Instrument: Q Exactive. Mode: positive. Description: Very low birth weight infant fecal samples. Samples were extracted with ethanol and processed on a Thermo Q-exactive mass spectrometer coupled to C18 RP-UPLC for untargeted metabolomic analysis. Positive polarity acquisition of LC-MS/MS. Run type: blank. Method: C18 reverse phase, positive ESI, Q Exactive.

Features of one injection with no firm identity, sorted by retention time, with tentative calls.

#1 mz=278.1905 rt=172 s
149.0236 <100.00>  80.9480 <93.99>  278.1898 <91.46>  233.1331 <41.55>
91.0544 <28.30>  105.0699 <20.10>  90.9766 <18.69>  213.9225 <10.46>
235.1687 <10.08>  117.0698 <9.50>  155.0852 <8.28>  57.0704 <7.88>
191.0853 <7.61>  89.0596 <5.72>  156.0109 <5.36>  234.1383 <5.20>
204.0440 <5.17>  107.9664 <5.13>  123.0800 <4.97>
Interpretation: The ion is C20H24N+. Some main peaks are unassigned, so the spectrum may be mixed.

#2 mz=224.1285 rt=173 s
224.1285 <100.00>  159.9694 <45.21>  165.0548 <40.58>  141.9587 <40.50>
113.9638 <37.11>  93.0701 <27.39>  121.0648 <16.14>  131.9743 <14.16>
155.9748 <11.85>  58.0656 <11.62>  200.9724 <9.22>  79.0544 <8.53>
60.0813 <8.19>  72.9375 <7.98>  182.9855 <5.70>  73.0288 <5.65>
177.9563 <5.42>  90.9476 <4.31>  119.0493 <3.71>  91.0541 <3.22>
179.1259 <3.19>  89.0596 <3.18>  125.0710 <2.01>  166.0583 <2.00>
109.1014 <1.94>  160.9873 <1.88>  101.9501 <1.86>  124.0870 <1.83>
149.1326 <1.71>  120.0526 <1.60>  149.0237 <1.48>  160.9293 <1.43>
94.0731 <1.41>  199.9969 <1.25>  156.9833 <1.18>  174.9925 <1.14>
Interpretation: The ion is C12H18NO3+. This scan alone may not settle the call.

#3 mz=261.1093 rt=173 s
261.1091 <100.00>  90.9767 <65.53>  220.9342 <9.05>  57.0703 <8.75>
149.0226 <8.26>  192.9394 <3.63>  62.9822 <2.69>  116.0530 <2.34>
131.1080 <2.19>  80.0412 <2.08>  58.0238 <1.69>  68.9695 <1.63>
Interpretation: The ion is C13H18NaO4+. This ion alone may not settle the call.

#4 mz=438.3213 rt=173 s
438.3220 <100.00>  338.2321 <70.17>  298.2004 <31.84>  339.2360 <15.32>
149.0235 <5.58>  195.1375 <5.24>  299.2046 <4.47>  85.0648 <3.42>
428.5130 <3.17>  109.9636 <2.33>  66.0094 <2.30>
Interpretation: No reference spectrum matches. Formula candidates: C25H44NO5+ (70% of fragment height). If C25H44NO5+: fragment formulas: 338.2321 C19H32NO4+, 298.2004 C16H28NO4+, 195.1375 C12H19O2+, 149.0235 C8H5O3+, 85.0648 C5H9O+.

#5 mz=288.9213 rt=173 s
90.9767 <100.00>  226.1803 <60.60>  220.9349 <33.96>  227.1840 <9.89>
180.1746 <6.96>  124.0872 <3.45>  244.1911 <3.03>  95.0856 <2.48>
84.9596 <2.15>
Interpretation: Reads as inorganic or metal-containing ion. This scan alone may not settle the call.

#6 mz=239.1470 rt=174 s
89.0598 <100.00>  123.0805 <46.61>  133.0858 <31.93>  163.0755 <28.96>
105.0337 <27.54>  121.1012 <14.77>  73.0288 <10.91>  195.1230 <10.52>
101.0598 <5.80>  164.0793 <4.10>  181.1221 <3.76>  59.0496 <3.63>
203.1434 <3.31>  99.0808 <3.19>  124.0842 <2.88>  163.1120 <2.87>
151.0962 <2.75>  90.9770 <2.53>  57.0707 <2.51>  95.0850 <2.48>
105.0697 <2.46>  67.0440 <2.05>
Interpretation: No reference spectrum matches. No formula scored well. Small ions: 121.1012 C9H13+, 89.0598 C4H9O2+. Commonly read as 89.0598 (polyethylene glycol unit), though other structures fit.

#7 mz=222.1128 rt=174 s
222.1127 <100.00> [C12H16NO3+ precursor]  119.0493 <42.50> [C8H7O+]  178.1228 <41.87> [C11H16NO+]  58.0656 <40.84> [C3H8N+]
90.9767 <31.42>  163.0391 <16.61> [C9H7O3+]  135.0439 <11.20> [C8H7O2+]  91.0541 <9.84> [C7H7+]
73.0286 <7.82> [C3H5O2+]  179.1263 <6.90>  157.9739 <6.04>  149.0233 <5.36> [C8H5O3+]
89.0598 <5.05>  118.0415 <4.10>  199.9960 <3.98>  59.0734 <2.46>
123.0802 <2.22> [C8H11O+]  120.0527 <2.21>  176.9808 <2.11>  111.0803 <1.67>
163.0751 <1.59>  163.1119 <1.41>  149.0607 <1.39>  139.9631 <1.38>
137.0965 <1.36>  167.0461 <1.30>  107.0852 <1.27>  121.1009 <1.24>
109.1012 <1.17>  141.0453 <1.13>  66.0757 <1.12>  57.0703 <1.06>
181.1076 <1.04>  181.0869 <1.04>  153.0907 <1.03>  147.1173 <0.97>
Interpretation: Tentative composition C12H16NO3+.

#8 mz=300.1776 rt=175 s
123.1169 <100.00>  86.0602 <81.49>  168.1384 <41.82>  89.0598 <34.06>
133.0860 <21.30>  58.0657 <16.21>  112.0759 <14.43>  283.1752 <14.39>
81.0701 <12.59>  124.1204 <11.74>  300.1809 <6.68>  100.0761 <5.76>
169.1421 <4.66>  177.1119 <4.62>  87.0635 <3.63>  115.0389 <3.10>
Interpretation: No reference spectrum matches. No formula scored well. Small ions: 123.1169 C9H15+, 89.0598 C4H9O2+, 86.0602 C4H8NO+, 81.0701 C6H9+, 58.0657 C3H8N+. Commonly read as 89.0598 (polyethylene glycol unit), though other structures fit.

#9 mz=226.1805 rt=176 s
226.1804 <100.00> [C13H24NO2+ precursor]  90.9767 <61.77>  180.1747 <61.28> [C12H22N+]  162.0075 <34.20>
163.1483 <32.01> [C12H19+]  83.0857 <22.64> [C6H11+]  81.0702 <21.46> [C6H9+]  95.0856 <20.75> [C7H11+]
84.9598 <19.02>  107.0856 <18.58> [C8H11+]  97.1012 <16.27> [C7H13+]  143.9968 <14.59>
121.1013 <14.53> [C9H13+]  93.0700 <11.89> [C7H9+]  161.9700 <10.41>  69.0704 <10.22> [C5H9+]
181.1776 <10.20>  181.1597 <9.62> [C12H21O+]  57.0704 <9.50> [C4H9+]  198.1854 <8.92> [C12H24NO+]
124.1122 <8.73> [C8H14N+]  67.0546 <8.56> [C5H7+]  109.1011 <8.12> [C8H13+]  173.1325 <8.03> [C13H17+]
111.0805 <7.94> [C7H11O+]  55.0547 <7.31> [C4H7+]  208.1697 <6.92> [C13H22NO+]  209.1545 <6.90> [C13H21O2+]
138.1281 <6.56> [C9H16N+]  149.1325 <6.24> [C11H17+]  97.0647 <6.01> [C6H9O+]  158.9643 <5.98>
85.0648 <5.34> [C5H9O+]  114.0916 <5.20> [C6H12NO+]  79.0545 <4.97> [C6H7+]  102.9701 <4.62>
Interpretation: Tentative composition C13H24NO2+.

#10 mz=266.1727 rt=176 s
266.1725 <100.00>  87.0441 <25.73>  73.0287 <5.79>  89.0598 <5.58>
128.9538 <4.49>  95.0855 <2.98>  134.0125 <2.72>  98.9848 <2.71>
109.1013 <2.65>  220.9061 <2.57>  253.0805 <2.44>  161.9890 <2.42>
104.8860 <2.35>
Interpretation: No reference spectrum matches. No formula scored well. Small ions: 109.1013 C8H13+, 95.0855 C7H11+, 89.0598 C4H9O2+, 87.0441 C4H7O2+, 73.0287 C3H5O2+. Commonly read as 89.0598 (polyethylene glycol unit), though other structures fit.

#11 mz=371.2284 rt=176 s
89.0598 <100.00> [C4H9O2+]  133.0859 <48.41> [C6H13O3+]  177.1122 <10.19> [C8H17O4+]  73.0287 <9.31> [C3H5O2+]
327.2014 <6.65> [C14H31O8+]  87.0443 <5.95> [C4H7O2+]  90.9766 <5.27>  371.2324 <2.21>
134.0893 <2.15>
Interpretation: Tentative composition C16H35O9+.

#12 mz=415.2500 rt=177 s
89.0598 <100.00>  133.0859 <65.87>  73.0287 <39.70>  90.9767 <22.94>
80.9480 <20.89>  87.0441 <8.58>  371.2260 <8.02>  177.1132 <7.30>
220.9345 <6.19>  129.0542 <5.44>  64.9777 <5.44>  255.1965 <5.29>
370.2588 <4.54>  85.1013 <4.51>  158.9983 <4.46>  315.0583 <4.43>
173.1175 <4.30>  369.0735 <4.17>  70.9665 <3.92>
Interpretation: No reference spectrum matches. Formula candidates: C22H39O5S+ (63% of fragment height). Small ions: 89.0598 C4H9O2+, 87.0441 C4H7O2+, 73.0287 C3H5O2+. Commonly read as 89.0598 (polyethylene glycol unit), though other structures fit.

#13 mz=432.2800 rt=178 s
89.0598 <100.00> [C4H9O2+]  133.0860 <62.30> [C6H13O3+]  177.1125 <22.07> [C8H17O4+]  90.9767 <18.80>
119.0857 <18.53> [C9H11+]  87.0440 <8.50> [C4H7O2+]  158.9644 <6.69>  90.0630 <6.14>
415.2553 <5.80> [C18H39O10+]  226.9525 <4.58>  233.7343 <4.54>  125.9160 <4.14>
155.0735 <3.88>  85.8801 <3.81>  312.7025 <3.75>  70.8786 <3.67>
Interpretation: Likely Nonaethylene glycol, OCCOCCOCCOCCOCCOCCOCCOCCOCCO (C18H38O10, [M+NH4]+). Class: Organooxygen compounds.
Ranked candidates for C18H38O10 [M+NH4]+: Nonaethylene glycol, OCCOCCOCCOCCOCCOCCOCCOCCOCCO (0.84); none of these (0.16)

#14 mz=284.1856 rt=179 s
89.0598 <100.00>  133.0863 <42.77>  163.0755 <36.67>  239.1481 <24.28>
59.0496 <13.71> [C3H7O+]  80.9480 <13.66>  90.0631 <7.22>  105.0337 <7.18> [C7H5O+]
73.0286 <7.01> [C3H5O2+]  177.1116 <5.75>  247.9161 <4.32>  190.2462 <3.75>
156.0116 <3.39>  57.0703 <3.28>
Interpretation: Likely formula C15H22O4 ([M+NH4]+, ion C15H26NO4+). This scan alone may not settle the call.

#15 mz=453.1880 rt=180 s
453.1870 <100.00> [C21H34KO8+ precursor]  89.0597 <53.81> [C4H9O2+]  163.1334 <43.73> [C8H19O3+]  413.2686 <33.57>
155.0703 <33.18> [C8H11O3+]  145.1228 <32.59> [C8H17O2+]  317.1961 <23.78> [C16H29O6+]  217.1077 <8.33> [C10H17O5+]
57.0704 <6.93> [C4H9+]  59.0496 <5.83> [C3H7O+]  64.9779 <5.65> [C2H2K+]  183.9832 <5.19>
192.2476 <4.79>  63.0119 <4.65>  108.8908 <4.62>  63.9576 <4.17>
Interpretation: Tentative composition C21H34KO8+. This ion alone may not settle the call.

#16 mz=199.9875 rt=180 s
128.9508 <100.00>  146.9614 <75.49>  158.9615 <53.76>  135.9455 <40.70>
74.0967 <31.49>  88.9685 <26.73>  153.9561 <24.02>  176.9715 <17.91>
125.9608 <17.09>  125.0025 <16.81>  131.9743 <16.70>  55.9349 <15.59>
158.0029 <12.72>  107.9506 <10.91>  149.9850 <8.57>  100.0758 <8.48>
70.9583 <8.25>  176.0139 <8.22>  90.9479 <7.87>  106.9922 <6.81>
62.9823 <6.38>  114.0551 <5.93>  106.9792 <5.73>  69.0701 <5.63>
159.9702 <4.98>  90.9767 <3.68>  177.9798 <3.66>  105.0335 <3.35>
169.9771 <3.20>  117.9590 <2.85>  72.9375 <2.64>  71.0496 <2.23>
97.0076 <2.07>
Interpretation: Reads as inorganic or metal-containing ion.
